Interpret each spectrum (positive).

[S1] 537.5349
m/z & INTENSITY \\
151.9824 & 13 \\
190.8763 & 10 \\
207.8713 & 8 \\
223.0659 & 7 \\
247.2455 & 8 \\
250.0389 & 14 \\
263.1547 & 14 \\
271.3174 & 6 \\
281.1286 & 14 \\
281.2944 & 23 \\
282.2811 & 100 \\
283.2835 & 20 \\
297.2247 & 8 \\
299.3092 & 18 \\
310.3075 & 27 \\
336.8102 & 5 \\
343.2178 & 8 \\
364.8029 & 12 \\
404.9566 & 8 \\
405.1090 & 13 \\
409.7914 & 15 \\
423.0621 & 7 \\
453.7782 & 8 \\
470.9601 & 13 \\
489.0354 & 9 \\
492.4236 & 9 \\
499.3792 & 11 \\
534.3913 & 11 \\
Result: C34H69N2O2+; most likely C34H68N2O2 as [M+H]+. No structure assigned. RT 10.9 min.

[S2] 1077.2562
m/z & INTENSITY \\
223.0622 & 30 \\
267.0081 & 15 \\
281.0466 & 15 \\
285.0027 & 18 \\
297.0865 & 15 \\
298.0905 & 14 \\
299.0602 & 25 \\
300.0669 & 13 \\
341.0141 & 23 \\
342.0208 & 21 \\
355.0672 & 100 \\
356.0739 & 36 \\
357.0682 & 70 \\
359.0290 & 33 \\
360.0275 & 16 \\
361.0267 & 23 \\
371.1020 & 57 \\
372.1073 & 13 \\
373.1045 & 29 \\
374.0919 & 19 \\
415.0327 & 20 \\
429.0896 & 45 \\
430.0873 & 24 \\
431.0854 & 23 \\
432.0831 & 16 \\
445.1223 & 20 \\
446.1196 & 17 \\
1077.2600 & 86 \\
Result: Reads as siloxane background ion. RT 11.2 min.

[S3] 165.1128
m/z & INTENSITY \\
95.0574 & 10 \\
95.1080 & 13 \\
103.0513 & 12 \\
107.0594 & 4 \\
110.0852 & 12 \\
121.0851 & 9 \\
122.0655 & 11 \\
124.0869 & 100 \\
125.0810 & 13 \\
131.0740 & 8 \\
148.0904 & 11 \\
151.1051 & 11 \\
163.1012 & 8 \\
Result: Best ion formula, uncertain: C8H13N4+. RT 12.2 min.
Peaks: 124.0869 C6H10N3+ (C2H3N lost) | 125.0810 C5H9N4+ (C3H4 lost)

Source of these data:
Instrument: maXis
Run type: blank
Method: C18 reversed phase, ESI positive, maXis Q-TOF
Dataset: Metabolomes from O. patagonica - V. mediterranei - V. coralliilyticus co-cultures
